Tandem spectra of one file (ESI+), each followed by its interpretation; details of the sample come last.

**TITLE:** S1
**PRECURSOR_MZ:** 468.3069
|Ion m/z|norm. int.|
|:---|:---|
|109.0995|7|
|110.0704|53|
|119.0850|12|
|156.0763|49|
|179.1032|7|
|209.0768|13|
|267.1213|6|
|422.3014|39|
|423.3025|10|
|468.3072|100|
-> Likely formula C24H41N3O6 ([M+H]+, ion C24H42N3O6+). Class: Carboxylic acids and derivatives. Estimated probability 0.76. Observed at 276 s.
Ranked candidates for C24H41N3O6 [M+H]+: CCCCCCCCC1OOC(CCCCCCCC(=O)NC(Cc2cnc[nH]2)C(=O)O)O1 (in silico) (12%); none of these (88%)
Assigned peaks: 110.0704 C5H8N3+; 119.0850 C9H11+; 156.0763 C6H10N3O2+; 267.1213 C14H19O5+; 468.3072 C24H42N3O6+ (precursor)

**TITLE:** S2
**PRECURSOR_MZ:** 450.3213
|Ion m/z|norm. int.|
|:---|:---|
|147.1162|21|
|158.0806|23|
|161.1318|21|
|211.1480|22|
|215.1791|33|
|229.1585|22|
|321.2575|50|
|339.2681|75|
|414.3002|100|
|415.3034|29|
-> Composition C26H44NO5+; not identified further. Class: Steroids and steroid derivatives. Possibly formed in the source. Estimated probability 1.00. Observed at 354 s.
Assigned peaks: 147.1162 C11H15+; 158.0806 C7H12NO3+; 161.1318 C12H17+; 211.1480 C16H19+; 215.1791 C16H23+; 229.1585 C16H21O+

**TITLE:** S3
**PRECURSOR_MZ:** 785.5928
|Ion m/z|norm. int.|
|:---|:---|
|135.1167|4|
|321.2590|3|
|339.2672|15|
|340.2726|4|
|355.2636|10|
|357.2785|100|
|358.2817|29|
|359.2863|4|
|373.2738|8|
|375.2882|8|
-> Composition C48H81O8+; not identified further. Observed at 366 s.

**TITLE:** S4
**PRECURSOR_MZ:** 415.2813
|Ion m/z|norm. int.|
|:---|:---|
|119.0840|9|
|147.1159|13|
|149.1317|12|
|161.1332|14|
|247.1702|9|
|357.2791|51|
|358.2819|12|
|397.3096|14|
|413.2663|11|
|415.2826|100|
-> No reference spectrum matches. No confident formula. Low-mass fragments fit 149.1317 C11H17+, 147.1159 C11H15+. Observed at 391 s.

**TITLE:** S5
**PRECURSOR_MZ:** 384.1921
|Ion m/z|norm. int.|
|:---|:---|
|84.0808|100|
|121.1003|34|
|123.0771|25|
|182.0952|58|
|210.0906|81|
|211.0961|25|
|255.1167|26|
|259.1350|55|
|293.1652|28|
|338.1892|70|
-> Ion formula probably C21H26N3O4+. Estimated probability 0.54. Observed at 250 s.
Assigned peaks: 84.0808 C5H10N+; 182.0952 C13H12N+; 210.0906 C14H12NO+; 259.1350 C19H17N+•

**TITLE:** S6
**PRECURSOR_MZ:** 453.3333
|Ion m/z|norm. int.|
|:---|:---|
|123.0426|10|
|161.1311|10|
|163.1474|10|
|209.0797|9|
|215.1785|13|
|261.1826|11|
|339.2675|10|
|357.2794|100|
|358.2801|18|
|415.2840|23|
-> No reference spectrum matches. No confident formula. Low-mass fragments fit 163.1474 C12H19+. Observed at 394 s.

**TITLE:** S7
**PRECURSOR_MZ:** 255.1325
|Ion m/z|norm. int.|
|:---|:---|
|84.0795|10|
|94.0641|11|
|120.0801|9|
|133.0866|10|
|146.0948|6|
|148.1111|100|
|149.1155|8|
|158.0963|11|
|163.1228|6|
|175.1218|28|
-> Likely formula C12H18N2O4 ([M+H]+, ion C12H19N2O4+). Estimated probability 0.89. Observed at 45 s.
Ranked candidates for C12H18N2O4 [M+H]+: pyrraline, NC(CCCCn1c(C=O)ccc1CO)C(=O)O (30%); none of these (70%)
Assigned peaks: 84.0795 C5H10N+; 94.0641 C6H8N+; 120.0801 C8H10N+; 146.0948 C10H12N+; 148.1111 C10H14N+; 158.0963 C11H12N+ (CH7NO4 lost); 163.1228 C10H15N2+ (C2H4O4 lost); 175.1218 C11H15N2+ (CH4O4 lost)

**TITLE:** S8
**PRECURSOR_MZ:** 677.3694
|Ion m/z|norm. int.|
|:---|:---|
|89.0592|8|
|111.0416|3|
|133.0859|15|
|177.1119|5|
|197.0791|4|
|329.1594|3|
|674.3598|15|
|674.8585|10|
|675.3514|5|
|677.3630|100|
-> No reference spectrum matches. No confident formula. Low-mass fragments fit 133.0859 C6H13O3+, 89.0592 C4H9O2+. Often a marker: 133.0859 (polyethylene glycol unit), 89.0592 (polyethylene glycol unit); isomers are possible. Observed at 268 s.

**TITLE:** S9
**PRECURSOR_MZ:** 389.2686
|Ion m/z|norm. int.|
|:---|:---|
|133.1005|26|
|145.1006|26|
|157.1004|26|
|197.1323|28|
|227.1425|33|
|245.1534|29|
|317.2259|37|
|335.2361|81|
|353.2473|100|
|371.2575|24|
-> Composition C24H37O4+; not identified further. Estimated probability 1.00. Observed at 323 s.
Assigned peaks: 133.1005 C10H13+; 145.1006 C11H13+; 157.1004 C12H13+; 197.1323 C15H17+; 227.1425 C16H19O+; 245.1534 C16H21O2+; 317.2259 C24H29+ (H8O4 lost); 335.2361 C24H31O+ (3 H2O lost); 371.2575 C24H35O3+ (H2O lost)

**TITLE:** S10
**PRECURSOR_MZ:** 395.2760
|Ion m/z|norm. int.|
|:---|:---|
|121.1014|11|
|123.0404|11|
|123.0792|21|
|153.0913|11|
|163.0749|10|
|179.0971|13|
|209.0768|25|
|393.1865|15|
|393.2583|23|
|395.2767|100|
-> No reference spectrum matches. No confident formula. Observed at 405 s.

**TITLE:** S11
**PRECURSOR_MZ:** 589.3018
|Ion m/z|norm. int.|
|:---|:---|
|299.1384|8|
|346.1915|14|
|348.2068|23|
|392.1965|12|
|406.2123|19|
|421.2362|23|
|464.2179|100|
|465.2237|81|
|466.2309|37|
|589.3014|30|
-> Likely formula C33H40N4O6 ([M+H]+, ion C33H41N4O6+). Class: Tetrapyrroles and derivatives. Estimated probability 0.87. Observed at 309 s.
Ranked candidates for C33H40N4O6 [M+H]+: CC=C1C(=CC2=NC(=Cc3[nH]c(CC4NC(=O)C(CC)=C4C)c(C)c3CCC(=O)O)C(CCC(=O)O)=C2C)NC(=O)C1C (in silico) (13%); none of these (87%)
Assigned peaks: 299.1384 C17H19N2O3+; 346.1915 C24H26O2+•; 348.2068 C24H28O2+•; 464.2179 C28H32O6+•; 466.2309 C26H32N3O5+; 589.3014 C33H41N4O6+ (precursor)

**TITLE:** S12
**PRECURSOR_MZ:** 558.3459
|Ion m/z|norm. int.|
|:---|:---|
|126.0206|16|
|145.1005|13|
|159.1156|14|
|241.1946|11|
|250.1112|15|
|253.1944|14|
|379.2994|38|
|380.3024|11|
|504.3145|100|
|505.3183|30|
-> Likely formula C29H51NO7S ([M+H]+, ion C29H52NO7S+). Observed at 333 s.

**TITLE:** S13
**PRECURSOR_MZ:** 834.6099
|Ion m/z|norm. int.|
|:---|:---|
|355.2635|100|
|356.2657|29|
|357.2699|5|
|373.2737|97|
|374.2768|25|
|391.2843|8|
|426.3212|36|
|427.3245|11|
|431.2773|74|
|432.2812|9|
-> Composition C48H84NO10+; not identified further. Observed at 345 s.

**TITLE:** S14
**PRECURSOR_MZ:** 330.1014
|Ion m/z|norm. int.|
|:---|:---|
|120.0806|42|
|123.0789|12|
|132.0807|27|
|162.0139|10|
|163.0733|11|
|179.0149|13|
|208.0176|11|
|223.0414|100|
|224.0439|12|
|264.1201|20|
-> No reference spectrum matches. No confident formula. Low-mass fragments fit 132.0807 C9H10N+, 120.0806 C8H10N+. Often a marker: 120.0806 (phenylalanine immonium); isomers are possible. Observed at 31 s.

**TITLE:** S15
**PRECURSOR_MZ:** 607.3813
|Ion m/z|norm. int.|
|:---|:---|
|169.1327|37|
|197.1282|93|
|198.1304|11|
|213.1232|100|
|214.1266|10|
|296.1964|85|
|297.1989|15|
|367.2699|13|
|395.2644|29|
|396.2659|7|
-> [M+H]+ of C30H50N6O7; a weak lead is CC(C)C(NC(=O)C1CCCN1)C(=O)NC(C(=O)NC(C(=O)N1CCCC1C(=O)N1CCCC1C(=O)O)C(C)C)C(C)C or something close to it. Class: Polypeptides. Estimated probability 0.64. Observed at 219 s.
Ranked candidates for C30H50N6O7 [M+H]+: CC(C)C(NC(=O)C1CCCN1)C(=O)NC(C(=O)NC(C(=O)N1CCCC1C(=O)N1CCCC1C(=O)O)C(C)C)C(C)C (64%); CC(C)C(N)C(=O)N1CCCC1C(=O)NC(C(=O)NC(C(=O)N1CCCC1C(=O)N1CCCC1C(=O)O)C(C)C)C(C)C (in silico) (4%); none of these (32%)
Assigned peaks: 169.1327 C9H17N2O+; 197.1282 C10H17N2O2+; 213.1232 C10H17N2O3+; 296.1964 C15H26N3O3+; 395.2644 C20H35N4O4+

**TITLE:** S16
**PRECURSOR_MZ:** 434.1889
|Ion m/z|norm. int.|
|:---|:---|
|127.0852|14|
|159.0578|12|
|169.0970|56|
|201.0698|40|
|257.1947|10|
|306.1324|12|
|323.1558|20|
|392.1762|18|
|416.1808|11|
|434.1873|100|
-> Likely formula C17H31N5O4S2 ([M+H]+, ion C17H32N5O4S2+). This scan alone may not settle the call. Estimated probability 0.81. Observed at 25 s.
Assigned peaks: 127.0852 C6H11N2O+; 159.0578 C6H11N2OS+; 169.0970 C8H13N2O2+; 323.1558 C12H27N4O2S2+; 392.1762 C15H30N5O3S2+ (C2H2O lost); 434.1873 C17H32N5O4S2+ (precursor)

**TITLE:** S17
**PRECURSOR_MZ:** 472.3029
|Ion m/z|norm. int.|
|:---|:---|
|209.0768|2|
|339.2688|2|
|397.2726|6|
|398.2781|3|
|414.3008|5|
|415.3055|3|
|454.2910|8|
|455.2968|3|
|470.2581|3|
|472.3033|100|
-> Tentatively glycodeoxycholic acid, CC(CCC(=O)NCC(=O)O)C1CCC2C3CCC4CC(O)CCC4(C)C3CC(O)C12C (C26H43NO5, [M+Na]+). Class: Steroids and steroid derivatives. Estimated probability 0.59. Observed at 353 s.
Ranked candidates for C26H43NO5 [M+Na]+: glycodeoxycholic acid, CC(CCC(=O)NCC(=O)O)C1CCC2C3CCC4CC(O)CCC4(C)C3CC(O)C12C (59%); CC(CCC(=O)NCC(=O)O)C1CCC2C3C(O)CC4CCCCC4(C)C3CC(O)C12C (in silico) (3%); none of these (38%)
Assigned peaks: 397.2726 C26H37O3+ (H6NNaO2 lost); 415.3055 C26H41NO3+•; 454.2910 C26H41NNaO4+ (H2O lost); 472.3033 C26H43NNaO5+ (precursor)

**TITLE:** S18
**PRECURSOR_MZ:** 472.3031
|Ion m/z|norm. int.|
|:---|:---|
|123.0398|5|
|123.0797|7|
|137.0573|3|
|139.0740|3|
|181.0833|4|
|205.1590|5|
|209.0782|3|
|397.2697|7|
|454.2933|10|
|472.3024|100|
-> Ion formula probably C26H43NNaO5+. Class: Steroids and steroid derivatives. Estimated probability 0.84. Observed at 356 s.
Ranked candidates for C26H43NO5 [M+Na]+: glycodeoxycholic acid, CC(CCC(=O)NCC(=O)O)C1CCC2C3CCC4CC(O)CCC4(C)C3CC(O)C12C (11%); Glycohyodeoxycholic acid, CC(CCC(=O)NCC(=O)O)C1CCC2C3CC(O)C4CC(O)CCC4(C)C3CCC12C (8%); CC(CCC(=O)O)C1CCC2C3C(O)CC4CC(OC(=O)CN)CCC4(C)C3CCC12C (4%); CC(CCC(=O)O)C1CCC2C3CCC4CC(OC(=O)CN)CCC4(C)C3CC(O)C12C (3%); none of these (74%)
Assigned peaks: 139.0740 C8H11O2+; 397.2697 C24H38NaO3+ (C2H5NO2 lost); 472.3024 C26H43NNaO5+ (precursor)

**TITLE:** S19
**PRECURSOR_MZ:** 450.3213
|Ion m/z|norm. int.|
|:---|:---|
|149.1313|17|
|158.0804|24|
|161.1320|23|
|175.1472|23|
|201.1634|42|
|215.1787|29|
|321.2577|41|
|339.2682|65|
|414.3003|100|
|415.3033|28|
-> Composition C26H44NO5+; not identified further. Class: Steroids and steroid derivatives. Possibly formed in the source. Estimated probability 1.00. Observed at 349 s.
Assigned peaks: 149.1313 C11H17+; 158.0804 C7H12NO3+; 161.1320 C12H17+; 175.1472 C13H19+; 201.1634 C15H21+; 215.1787 C16H23+

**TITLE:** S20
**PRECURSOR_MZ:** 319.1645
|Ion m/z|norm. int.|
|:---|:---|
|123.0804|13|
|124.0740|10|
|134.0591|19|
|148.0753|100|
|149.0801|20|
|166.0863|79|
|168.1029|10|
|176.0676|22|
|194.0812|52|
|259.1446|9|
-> Likely formula C17H22N2O4 ([M+H]+, ion C17H23N2O4+). Estimated probability 0.85. Observed at 266 s.
Assigned peaks: 134.0591 C8H8NO+; 148.0753 C9H10NO+; 166.0863 C9H12NO2+; 194.0812 C10H12NO3+

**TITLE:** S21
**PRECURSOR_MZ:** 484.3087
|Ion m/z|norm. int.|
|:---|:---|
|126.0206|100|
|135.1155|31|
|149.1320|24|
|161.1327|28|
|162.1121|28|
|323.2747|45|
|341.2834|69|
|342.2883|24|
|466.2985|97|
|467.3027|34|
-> Tentatively Taurolithocholic acid, CC(CCC(=O)NCCS(=O)(=O)O)C1CCC2C3CCC4CC(O)CCC4(C)C3CCC12C (C26H45NO5S, [M+H]+). Class: Steroids and steroid derivatives. Estimated probability 0.57. Observed at 358 s.
Ranked candidates for C26H45NO5S [M+H]+: Taurolithocholic acid, CC(CCC(=O)NCCS(=O)(=O)O)C1CCC2C3CCC4CC(O)CCC4(C)C3CCC12C (57%); CC(CCC(=O)NCCS(=O)(=O)O)C1CCC2C3CCC4CC(O)CCC4(C)C3CC(C)C12 (4%); none of these (39%)
Assigned peaks: 126.0206 C2H8NO3S+; 135.1155 C10H15+; 149.1320 C11H17+; 161.1327 C12H17+; 162.1121 C7H16NO3+; 323.2747 C21H39S+; 341.2834 C24H37O+

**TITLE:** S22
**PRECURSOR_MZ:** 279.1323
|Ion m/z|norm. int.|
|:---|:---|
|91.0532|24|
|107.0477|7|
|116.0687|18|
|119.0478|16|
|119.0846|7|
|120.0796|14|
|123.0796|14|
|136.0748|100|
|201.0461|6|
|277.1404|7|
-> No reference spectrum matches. No confident formula. Low-mass fragments fit 136.0748 C8H10NO+, 119.0846 C9H11+. Often a marker: 136.0748 (tyrosine immonium); isomers are possible. Observed at 42 s.

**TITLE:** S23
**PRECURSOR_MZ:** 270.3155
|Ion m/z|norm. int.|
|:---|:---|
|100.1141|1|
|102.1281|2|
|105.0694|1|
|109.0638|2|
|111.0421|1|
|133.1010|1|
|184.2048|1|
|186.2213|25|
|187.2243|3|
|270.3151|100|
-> Composition C18H40N+; not identified further. This scan alone may not settle the call. Estimated probability 0.97. Observed at 404 s.
Assigned peaks: 102.1281 C6H16N+; 184.2048 C12H26N+ (C6H14 lost); 186.2213 C12H28N+ (C6H12 lost); 270.3151 C18H40N+ (precursor)

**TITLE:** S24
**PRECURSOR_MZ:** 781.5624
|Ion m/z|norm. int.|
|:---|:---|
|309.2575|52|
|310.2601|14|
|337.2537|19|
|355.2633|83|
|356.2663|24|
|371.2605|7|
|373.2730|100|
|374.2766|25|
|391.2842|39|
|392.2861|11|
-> Ion formula probably C48H77O8+. This scan alone may not settle the call. Observed at 374 s.

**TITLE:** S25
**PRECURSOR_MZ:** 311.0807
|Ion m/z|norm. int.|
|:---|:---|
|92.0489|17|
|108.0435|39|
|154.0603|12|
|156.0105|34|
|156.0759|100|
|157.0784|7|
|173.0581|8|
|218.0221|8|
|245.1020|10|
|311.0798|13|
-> [M+H]+ of C12H14N4O4S, probably Sulfadimethoxine, COc1cc(NS(=O)(=O)c2ccc(N)cc2)nc(OC)n1. Class: Benzene and substituted derivatives. Estimated probability 0.79. Observed at 263 s.
Ranked candidates for C12H14N4O4S [M+H]+: Sulfadimethoxine, COc1cc(NS(=O)(=O)c2ccc(N)cc2)nc(OC)n1 (79%); sulphamoprine, COc1cc(OC)nc(NS(=O)(=O)c2ccc(N)cc2)n1 (9%); Sulfadoxine, COc1ncnc(NS(=O)(=O)c2ccc(N)cc2)c1OC (5%); none of these (7%)
Assigned peaks: 92.0489 C6H6N+ from *c1ccc(N)cc1; 108.0435 C6H6NO+; 154.0603 C6H8N3O2+ from *Nc1cc(OC)nc(OC)n1; 156.0105 C6H6NO2S+ from *S(=O)(=O)c1ccc(N)cc1; 156.0759 C6H10N3O2+ from *Nc1cc(OC)nc(OC)n1; 218.0221 C6H8N3O4S+ from *S(=O)(=O)Nc1cc(OC)nc(OC)n1; 245.1020 C12H13N4O2+ (H2O2S lost); 311.0798 C12H15N4O4S+ (precursor)

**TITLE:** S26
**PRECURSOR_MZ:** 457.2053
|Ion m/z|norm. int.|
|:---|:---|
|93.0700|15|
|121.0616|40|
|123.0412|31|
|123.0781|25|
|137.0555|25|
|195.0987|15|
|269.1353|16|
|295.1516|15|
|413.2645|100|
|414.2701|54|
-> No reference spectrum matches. No confident formula. Precursor loses C6H10O5 to 295.1516. Observed at 374 s.

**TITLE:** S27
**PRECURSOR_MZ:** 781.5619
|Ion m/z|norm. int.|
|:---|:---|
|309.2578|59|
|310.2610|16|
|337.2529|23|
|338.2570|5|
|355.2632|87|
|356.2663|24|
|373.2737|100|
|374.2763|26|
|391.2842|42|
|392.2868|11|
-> Composition C48H77O8+; not identified further. Observed at 371 s.

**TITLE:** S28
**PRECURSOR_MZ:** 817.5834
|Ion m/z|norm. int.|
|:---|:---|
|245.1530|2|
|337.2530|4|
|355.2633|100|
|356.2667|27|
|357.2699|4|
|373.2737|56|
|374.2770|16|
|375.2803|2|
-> Ion formula probably C48H81O10+. This scan alone may not settle the call. Observed at 343 s.

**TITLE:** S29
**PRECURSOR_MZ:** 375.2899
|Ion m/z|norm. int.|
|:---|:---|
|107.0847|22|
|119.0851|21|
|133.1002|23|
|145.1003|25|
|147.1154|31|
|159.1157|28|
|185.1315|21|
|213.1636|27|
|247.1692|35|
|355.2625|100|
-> Composition C24H39O3+; not identified further. Estimated probability 0.99. Observed at 341 s.
Assigned peaks: 107.0847 C8H11+; 119.0851 C9H11+; 133.1002 C10H13+; 145.1003 C11H13+; 147.1154 C11H15+; 159.1157 C12H15+; 185.1315 C14H17+; 213.1636 C16H21+

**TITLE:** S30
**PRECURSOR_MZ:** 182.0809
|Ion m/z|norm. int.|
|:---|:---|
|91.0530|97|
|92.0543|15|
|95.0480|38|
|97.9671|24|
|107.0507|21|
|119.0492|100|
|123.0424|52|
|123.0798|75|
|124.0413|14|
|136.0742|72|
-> [M+H]+ of C9H11NO3, probably Tyrosine, NC(Cc1ccc(O)cc1)C(=O)O. Class: Carboxylic acids and derivatives. This scan alone may not settle the call. Estimated probability 0.85. Observed at 18 s.
Ranked candidates for C9H11NO3 [M+H]+: Tyrosine, NC(Cc1ccc(O)cc1)C(=O)O (85%); none of these (15%)
Assigned peaks: 91.0530 C7H7+ benzyl/tropylium; 95.0480 C6H7O+ from *c1ccc(O)cc1; 119.0492 C8H7O+ (CH5NO2 lost); 136.0742 C8H10NO+ tyrosine immonium

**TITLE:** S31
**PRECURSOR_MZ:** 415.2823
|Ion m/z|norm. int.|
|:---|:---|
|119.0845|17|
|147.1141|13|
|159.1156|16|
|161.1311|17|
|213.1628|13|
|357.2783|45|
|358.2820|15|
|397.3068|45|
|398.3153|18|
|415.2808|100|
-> Composition C24H40NaO4+; not identified further. Class: Steroids and steroid derivatives. Estimated probability 1.00. Observed at 393 s.
Assigned peaks: 119.0845 C9H11+; 159.1156 C12H15+; 161.1311 C12H17+; 213.1628 C16H21+; 357.2783 C24H37O2+ (H3NaO2 lost); 415.2808 C24H40NaO4+ (precursor)

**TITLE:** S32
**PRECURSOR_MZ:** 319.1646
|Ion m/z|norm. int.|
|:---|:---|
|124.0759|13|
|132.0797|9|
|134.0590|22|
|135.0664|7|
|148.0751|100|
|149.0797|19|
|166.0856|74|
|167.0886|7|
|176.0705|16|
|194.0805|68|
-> Likely formula C17H22N2O4 ([M+H]+, ion C17H23N2O4+). Estimated probability 0.87. Observed at 265 s.
Assigned peaks: 124.0759 C7H10NO+; 132.0797 C9H10N+; 134.0590 C8H8NO+; 148.0751 C9H10NO+; 166.0856 C9H12NO2+; 176.0705 C10H10NO2+; 194.0805 C10H12NO3+

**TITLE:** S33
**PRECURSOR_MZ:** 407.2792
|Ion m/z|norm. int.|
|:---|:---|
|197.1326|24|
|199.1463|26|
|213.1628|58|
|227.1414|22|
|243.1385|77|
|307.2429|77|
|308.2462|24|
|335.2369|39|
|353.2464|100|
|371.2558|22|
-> Ion formula probably C24H39O5+. Another ion of the same compound would help confirm this. Observed at 327 s.

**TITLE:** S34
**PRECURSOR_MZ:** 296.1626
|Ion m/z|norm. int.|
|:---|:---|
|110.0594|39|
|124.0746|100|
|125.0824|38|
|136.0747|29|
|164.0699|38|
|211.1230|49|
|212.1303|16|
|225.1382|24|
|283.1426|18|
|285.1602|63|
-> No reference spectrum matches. No confident formula. Low-mass fragments fit 136.0747 C8H10NO+, 124.0746 C7H10NO+, 110.0594 C6H8NO+. Often a marker: 136.0747 (tyrosine immonium); isomers are possible. Observed at 281 s.

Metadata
Organism listed for the study: Homo sapiens
Mass spectrometer: maXis
Preparation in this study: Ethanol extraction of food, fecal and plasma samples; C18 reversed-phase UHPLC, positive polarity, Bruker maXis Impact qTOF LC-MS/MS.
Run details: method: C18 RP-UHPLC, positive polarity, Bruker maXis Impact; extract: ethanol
Data set: CIAO C18-LC-MS/MS Positive Polarity
